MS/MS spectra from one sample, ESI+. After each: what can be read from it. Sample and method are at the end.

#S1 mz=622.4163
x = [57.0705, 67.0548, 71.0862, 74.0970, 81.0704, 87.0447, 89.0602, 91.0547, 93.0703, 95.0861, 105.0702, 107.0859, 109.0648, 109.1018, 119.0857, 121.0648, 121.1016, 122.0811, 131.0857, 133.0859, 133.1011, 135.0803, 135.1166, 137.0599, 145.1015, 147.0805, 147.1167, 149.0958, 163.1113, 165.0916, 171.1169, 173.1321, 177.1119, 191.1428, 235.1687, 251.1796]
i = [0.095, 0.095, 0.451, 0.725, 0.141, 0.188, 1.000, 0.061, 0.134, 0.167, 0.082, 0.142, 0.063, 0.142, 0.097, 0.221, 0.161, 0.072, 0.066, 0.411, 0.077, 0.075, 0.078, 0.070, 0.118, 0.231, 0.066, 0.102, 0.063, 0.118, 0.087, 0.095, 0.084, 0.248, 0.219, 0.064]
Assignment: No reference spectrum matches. Formula: undetermined. By mass alone: 171.1169 C13H15+, 165.0916 C10H13O2+, 137.0599 C8H9O2+, 135.0803 C9H11O+, 131.0857 C10H11+, 122.0811 C4H12NO3+, 121.0648 C8H9O+, 119.0857 C9H11+, 109.1018 C8H13+, 109.0648 C7H9O+, 107.0859 C8H11+, 105.0702 C8H9+, 95.0861 C7H11+, 93.0703 C7H9+, 91.0547 C7H7+, 89.0602 C4H9O2+, 81.0704 C6H9+. It comes off at 7.8 min.

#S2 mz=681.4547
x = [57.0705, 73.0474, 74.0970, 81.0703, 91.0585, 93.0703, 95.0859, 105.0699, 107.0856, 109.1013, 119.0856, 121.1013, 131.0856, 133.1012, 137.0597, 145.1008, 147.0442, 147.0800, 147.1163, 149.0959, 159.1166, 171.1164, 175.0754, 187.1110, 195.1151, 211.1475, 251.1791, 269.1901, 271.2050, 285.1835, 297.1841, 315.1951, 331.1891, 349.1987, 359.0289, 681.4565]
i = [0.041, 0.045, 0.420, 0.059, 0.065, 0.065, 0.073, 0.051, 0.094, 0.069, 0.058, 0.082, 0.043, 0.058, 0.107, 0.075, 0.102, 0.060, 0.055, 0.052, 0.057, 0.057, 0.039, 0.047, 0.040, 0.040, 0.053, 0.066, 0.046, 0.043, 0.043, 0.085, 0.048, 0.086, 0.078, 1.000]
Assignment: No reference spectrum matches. Formula: undetermined. By mass alone: 149.0959 C10H13O+, 137.0597 C8H9O2+, 131.0856 C10H11+, 119.0856 C9H11+, 109.1013 C8H13+, 107.0856 C8H11+, 105.0699 C8H9+, 95.0859 C7H11+, 93.0703 C7H9+, 81.0703 C6H9+. It comes off at 7.8 min.

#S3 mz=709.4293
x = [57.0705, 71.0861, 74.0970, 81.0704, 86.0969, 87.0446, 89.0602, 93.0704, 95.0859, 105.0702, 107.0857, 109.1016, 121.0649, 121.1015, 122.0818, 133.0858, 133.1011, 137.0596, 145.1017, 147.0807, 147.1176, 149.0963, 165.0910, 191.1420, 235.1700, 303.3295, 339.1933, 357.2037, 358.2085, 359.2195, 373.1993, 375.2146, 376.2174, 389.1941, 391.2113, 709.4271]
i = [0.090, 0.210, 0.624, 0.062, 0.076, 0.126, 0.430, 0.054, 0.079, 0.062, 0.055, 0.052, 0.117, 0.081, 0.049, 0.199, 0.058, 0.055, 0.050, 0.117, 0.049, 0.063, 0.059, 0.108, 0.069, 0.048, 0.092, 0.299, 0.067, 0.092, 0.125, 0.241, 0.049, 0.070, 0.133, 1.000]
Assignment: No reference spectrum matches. Formula: undetermined. By mass alone: 149.0963 C10H13O+, 121.0649 C8H9O+, 109.1016 C8H13+, 107.0857 C8H11+, 105.0702 C8H9+, 95.0859 C7H11+, 93.0704 C7H9+, 89.0602 C4H9O2+, 87.0446 C4H7O2+, 86.0969 C5H12N+, 81.0704 C6H9+, 71.0861 C5H11+. It comes off at 7.7 min.

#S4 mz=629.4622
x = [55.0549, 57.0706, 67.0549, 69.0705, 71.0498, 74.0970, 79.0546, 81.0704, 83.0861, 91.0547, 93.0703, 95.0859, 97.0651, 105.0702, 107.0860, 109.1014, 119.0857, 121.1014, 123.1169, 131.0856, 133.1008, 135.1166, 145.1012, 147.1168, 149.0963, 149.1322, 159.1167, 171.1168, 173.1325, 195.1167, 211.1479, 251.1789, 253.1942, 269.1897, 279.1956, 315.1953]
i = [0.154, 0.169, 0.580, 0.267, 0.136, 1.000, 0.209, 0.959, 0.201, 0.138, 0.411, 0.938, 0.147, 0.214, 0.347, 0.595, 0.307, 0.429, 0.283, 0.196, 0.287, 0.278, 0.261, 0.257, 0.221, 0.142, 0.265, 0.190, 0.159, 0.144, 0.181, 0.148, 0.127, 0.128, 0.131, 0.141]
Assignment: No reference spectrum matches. Formula: undetermined. By mass alone: 173.1325 C13H17+, 171.1168 C13H15+, 149.1322 C11H17+, 149.0963 C10H13O+, 131.0856 C10H11+, 119.0857 C9H11+, 109.1014 C8H13+, 107.0860 C8H11+, 105.0702 C8H9+, 97.0651 C6H9O+, 95.0859 C7H11+, 93.0703 C7H9+, 91.0547 C7H7+, 81.0704 C6H9+, 79.0546 C6H7+. It comes off at 7.7 min.

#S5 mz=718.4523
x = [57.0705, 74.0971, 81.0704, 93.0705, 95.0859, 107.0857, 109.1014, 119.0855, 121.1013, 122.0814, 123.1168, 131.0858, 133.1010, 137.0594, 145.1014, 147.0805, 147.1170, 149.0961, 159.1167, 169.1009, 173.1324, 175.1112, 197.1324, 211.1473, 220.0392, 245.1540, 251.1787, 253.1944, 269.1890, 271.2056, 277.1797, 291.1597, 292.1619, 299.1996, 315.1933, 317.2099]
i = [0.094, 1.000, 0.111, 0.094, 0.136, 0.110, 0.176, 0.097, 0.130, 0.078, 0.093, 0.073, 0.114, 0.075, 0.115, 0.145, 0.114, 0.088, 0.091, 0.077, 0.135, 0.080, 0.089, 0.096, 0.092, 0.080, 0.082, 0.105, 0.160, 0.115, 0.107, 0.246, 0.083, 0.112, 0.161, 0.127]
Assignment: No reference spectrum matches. Formula: undetermined. By mass alone: 173.1324 C13H17+, 169.1009 C13H13+, 149.0961 C10H13O+, 131.0858 C10H11+, 122.0814 C4H12NO3+, 119.0855 C9H11+, 109.1014 C8H13+, 107.0857 C8H11+, 95.0859 C7H11+, 93.0705 C7H9+, 81.0704 C6H9+. It comes off at 7.8 min.

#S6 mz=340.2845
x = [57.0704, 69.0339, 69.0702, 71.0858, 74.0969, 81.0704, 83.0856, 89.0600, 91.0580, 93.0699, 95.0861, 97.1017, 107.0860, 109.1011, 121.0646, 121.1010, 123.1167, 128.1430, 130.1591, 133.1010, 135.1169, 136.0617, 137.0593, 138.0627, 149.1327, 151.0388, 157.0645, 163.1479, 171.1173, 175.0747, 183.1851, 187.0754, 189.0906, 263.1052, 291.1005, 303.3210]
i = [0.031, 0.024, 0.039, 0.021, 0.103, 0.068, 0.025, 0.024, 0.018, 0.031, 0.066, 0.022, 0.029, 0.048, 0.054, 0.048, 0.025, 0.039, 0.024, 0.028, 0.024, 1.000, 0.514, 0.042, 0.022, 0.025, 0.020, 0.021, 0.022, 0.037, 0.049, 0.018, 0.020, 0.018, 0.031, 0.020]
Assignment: Ion C20H38NO3+, likely [M+NH4]+ of C20H34O3; structure open. Some main peaks are unassigned, so the spectrum may be mixed. It comes off at 7.7 min.

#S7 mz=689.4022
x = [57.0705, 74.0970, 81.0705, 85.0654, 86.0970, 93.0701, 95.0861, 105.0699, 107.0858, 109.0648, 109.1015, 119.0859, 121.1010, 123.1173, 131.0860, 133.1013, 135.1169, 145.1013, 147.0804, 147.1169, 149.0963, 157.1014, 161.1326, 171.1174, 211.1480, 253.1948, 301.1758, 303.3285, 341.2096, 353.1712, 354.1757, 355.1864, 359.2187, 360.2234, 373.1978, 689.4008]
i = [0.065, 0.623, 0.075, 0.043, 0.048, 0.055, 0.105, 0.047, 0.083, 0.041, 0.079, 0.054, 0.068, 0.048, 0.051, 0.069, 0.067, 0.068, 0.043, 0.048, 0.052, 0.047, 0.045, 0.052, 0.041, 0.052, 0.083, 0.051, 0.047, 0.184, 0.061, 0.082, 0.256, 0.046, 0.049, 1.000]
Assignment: Tentative composition C40H58NaO8+. This ion alone may not settle the call. It comes off at 7.8 min.

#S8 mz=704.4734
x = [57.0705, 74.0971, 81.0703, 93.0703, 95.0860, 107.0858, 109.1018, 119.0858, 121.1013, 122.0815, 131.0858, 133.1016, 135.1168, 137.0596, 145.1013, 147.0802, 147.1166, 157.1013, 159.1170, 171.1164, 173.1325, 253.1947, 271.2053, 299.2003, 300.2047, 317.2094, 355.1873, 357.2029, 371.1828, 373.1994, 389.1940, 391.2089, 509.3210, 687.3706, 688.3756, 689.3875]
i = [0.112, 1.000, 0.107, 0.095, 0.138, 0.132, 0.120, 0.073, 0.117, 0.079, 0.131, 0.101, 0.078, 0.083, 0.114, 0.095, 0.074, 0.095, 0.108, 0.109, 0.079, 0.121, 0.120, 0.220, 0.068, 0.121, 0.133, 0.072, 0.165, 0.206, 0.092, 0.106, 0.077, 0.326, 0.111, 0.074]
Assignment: Tentative composition C40H66NO9+. This ion alone may not settle the call. It comes off at 7.8 min.
Fragment ions: 299.2003: C20H27O2+; 271.2053: C19H27O+; 253.1947: C19H25+; 173.1325: C13H17+; 171.1164: C13H15+; 157.1013: C12H13+; 147.0802: C10H11O+; 137.0596: C8H9O2+; 131.0858: C10H11+; 122.0815: C4H12NO3+; 119.0858: C9H11+; 109.1018: C8H13+; 107.0858: C8H11+; 95.0860: C7H11+; 93.0703: C7H9+; 81.0703: C6H9+; 74.0971: C4H12N+; 57.0705: C4H9+

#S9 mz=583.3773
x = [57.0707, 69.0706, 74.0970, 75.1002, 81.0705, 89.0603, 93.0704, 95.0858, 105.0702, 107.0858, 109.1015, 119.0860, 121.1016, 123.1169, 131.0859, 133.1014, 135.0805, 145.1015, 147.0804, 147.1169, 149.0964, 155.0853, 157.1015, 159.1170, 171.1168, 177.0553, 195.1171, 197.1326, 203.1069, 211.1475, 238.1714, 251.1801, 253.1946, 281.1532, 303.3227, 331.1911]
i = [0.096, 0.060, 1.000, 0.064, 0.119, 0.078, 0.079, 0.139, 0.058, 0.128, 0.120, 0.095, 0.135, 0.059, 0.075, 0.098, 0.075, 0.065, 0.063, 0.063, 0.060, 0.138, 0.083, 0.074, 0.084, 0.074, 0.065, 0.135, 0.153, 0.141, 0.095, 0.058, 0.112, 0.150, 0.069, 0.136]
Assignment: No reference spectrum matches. Formula: undetermined. By mass alone: 171.1168 C13H15+, 157.1015 C12H13+, 155.0853 C12H11+, 149.0964 C10H13O+, 147.0804 C10H11O+, 135.0805 C9H11O+, 131.0859 C10H11+, 119.0860 C9H11+, 109.1015 C8H13+, 107.0858 C8H11+, 105.0702 C8H9+, 95.0858 C7H11+, 93.0704 C7H9+, 89.0603 C4H9O2+. It comes off at 7.7 min.

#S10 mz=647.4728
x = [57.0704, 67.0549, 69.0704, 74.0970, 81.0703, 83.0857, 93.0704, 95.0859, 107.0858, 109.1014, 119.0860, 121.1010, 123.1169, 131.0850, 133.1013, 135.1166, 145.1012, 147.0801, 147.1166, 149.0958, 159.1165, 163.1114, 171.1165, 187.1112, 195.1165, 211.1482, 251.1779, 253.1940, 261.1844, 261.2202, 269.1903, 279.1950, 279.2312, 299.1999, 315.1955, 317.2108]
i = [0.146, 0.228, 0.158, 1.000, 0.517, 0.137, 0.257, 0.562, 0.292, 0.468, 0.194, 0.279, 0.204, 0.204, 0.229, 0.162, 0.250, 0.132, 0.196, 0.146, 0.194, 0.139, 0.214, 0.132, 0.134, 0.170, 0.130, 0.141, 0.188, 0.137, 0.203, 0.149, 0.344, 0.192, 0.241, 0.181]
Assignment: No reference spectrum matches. Formula: undetermined. By mass alone: 171.1165 C13H15+, 149.0958 C10H13O+, 119.0860 C9H11+, 109.1014 C8H13+, 107.0858 C8H11+, 95.0859 C7H11+, 93.0704 C7H9+, 83.0857 C6H11+, 81.0703 C6H9+, 69.0704 C5H9+. It comes off at 7.7 min.

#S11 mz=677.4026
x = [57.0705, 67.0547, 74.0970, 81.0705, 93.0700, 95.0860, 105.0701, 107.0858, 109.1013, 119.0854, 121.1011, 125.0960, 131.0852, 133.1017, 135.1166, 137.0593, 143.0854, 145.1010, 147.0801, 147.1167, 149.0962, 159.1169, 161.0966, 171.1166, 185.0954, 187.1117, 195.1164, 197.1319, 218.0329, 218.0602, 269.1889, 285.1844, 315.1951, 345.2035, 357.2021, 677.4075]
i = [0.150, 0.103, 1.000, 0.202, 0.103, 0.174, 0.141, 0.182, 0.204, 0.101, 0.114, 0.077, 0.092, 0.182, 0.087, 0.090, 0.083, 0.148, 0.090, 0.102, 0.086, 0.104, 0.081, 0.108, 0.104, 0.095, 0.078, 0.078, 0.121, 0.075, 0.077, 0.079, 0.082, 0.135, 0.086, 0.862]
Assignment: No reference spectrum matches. Formula: undetermined. By mass alone: 171.1166 C13H15+, 149.0962 C10H13O+, 147.0801 C10H11O+, 143.0854 C11H11+, 125.0960 C8H13O+, 119.0854 C9H11+, 109.1013 C8H13+, 107.0858 C8H11+, 105.0701 C8H9+, 95.0860 C7H11+, 93.0700 C7H9+, 67.0547 C5H7+. It comes off at 7.8 min.

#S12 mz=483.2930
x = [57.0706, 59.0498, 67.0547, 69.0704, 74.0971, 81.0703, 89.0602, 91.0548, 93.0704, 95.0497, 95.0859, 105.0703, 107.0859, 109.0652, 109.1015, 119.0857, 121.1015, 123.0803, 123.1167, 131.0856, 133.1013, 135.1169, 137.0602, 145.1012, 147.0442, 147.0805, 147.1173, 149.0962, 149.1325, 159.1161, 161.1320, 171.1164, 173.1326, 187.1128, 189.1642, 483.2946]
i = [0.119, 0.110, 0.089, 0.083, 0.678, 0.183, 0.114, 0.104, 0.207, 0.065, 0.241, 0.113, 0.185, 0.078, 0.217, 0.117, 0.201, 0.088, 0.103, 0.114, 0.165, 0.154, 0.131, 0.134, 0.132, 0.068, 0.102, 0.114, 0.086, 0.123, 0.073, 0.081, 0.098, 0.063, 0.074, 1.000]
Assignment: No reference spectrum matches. Formula: undetermined. By mass alone: 173.1326 C13H17+, 149.1325 C11H17+, 149.0962 C10H13O+, 137.0602 C8H9O2+, 131.0856 C10H11+, 123.0803 C8H11O+, 119.0857 C9H11+, 109.1015 C8H13+, 109.0652 C7H9O+, 107.0859 C8H11+, 105.0703 C8H9+, 95.0859 C7H11+, 95.0497 C6H7O+, 93.0704 C7H9+, 89.0602 C4H9O2+, 81.0703 C6H9+, 69.0704 C5H9+, 67.0547 C5H7+. It comes off at 7.7 min.

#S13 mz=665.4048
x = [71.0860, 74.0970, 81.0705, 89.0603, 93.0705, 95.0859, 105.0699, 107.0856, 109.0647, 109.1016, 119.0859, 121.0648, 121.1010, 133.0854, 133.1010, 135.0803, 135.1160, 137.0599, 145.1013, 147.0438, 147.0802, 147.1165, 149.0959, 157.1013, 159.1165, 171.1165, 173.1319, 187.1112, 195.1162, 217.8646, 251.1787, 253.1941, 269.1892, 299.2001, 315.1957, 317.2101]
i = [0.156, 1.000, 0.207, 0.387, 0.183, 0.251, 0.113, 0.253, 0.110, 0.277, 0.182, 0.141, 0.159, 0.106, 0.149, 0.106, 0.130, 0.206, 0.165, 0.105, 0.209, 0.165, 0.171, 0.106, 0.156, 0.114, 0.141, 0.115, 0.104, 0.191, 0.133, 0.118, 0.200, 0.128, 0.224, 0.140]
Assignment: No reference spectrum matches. Formula: undetermined. By mass alone: 157.1013 C12H13+, 149.0959 C10H13O+, 147.0802 C10H11O+, 137.0599 C8H9O2+, 135.0803 C9H11O+, 121.0648 C8H9O+, 119.0859 C9H11+, 109.1016 C8H13+, 109.0647 C7H9O+, 107.0856 C8H11+, 105.0699 C8H9+, 95.0859 C7H11+, 89.0603 C4H9O2+, 71.0860 C5H11+. It comes off at 7.7 min.

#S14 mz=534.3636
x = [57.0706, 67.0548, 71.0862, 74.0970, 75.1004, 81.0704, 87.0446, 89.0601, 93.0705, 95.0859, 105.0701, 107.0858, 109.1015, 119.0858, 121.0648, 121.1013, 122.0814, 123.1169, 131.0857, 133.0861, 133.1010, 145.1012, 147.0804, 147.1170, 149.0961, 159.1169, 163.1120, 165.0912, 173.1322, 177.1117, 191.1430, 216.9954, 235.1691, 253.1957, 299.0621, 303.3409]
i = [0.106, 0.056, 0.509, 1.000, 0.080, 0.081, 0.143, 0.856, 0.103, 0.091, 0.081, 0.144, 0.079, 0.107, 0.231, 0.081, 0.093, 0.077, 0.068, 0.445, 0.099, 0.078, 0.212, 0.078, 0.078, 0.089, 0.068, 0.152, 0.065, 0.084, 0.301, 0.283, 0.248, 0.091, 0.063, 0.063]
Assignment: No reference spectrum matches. Formula: undetermined. By mass alone: 173.1322 C13H17+, 165.0912 C10H13O2+, 163.1120 C11H15O+, 149.0961 C10H13O+, 131.0857 C10H11+, 122.0814 C4H12NO3+, 121.0648 C8H9O+, 119.0858 C9H11+, 109.1015 C8H13+, 107.0858 C8H11+, 105.0701 C8H9+, 95.0859 C7H11+, 93.0705 C7H9+, 89.0601 C4H9O2+, 87.0446 C4H7O2+, 81.0704 C6H9+, 74.0970 C4H12N+. It comes off at 7.8 min.

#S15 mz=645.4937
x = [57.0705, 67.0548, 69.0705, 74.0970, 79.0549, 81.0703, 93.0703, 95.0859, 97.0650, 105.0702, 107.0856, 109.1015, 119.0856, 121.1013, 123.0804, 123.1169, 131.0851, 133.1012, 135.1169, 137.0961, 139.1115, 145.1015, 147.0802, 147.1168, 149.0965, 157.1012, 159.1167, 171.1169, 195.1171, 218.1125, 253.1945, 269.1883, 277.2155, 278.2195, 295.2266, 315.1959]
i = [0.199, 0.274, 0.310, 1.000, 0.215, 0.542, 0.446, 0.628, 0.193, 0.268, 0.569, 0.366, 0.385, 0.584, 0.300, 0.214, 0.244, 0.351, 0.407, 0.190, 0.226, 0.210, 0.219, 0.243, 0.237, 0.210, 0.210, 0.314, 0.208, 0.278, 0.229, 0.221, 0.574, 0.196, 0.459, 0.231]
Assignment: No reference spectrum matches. Formula: undetermined. By mass alone: 171.1169 C13H15+, 157.1012 C12H13+, 149.0965 C10H13O+, 147.0802 C10H11O+, 139.1115 C9H15O+, 137.0961 C9H13O+, 123.0804 C8H11O+, 119.0856 C9H11+, 109.1015 C8H13+, 107.0856 C8H11+, 105.0702 C8H9+, 97.0650 C6H9O+, 95.0859 C7H11+, 93.0703 C7H9+, 81.0703 C6H9+, 74.0970 C4H12N+. It comes off at 7.8 min.

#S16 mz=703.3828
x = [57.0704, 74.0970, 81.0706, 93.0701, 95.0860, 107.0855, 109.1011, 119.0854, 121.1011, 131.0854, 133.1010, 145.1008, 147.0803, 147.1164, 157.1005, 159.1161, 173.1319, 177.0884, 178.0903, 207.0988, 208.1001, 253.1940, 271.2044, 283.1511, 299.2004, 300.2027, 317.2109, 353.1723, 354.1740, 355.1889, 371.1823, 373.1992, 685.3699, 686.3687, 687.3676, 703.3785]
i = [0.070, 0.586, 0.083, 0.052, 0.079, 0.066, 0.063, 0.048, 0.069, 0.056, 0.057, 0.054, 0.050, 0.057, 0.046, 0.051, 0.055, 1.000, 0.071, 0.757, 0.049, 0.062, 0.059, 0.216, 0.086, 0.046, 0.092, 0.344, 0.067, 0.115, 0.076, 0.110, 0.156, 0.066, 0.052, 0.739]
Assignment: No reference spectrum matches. Formula: undetermined. By mass alone: 131.0854 C10H11+, 109.1011 C8H13+, 107.0855 C8H11+, 95.0860 C7H11+, 93.0701 C7H9+, 57.0704 C4H9+. It comes off at 7.7 min.

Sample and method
Source given for the study: environmental samples
Mass spectrometer: Q Exactive HF
Preparation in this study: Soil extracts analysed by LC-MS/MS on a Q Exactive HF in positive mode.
Material: forest soil
Method: positive mode LC-MS/MS, Q Exactive HF
Setting: forest
Project: Tuebingen Forest Soil Meta-Metabolome
Keywords: Soil, Meta-Metabolome
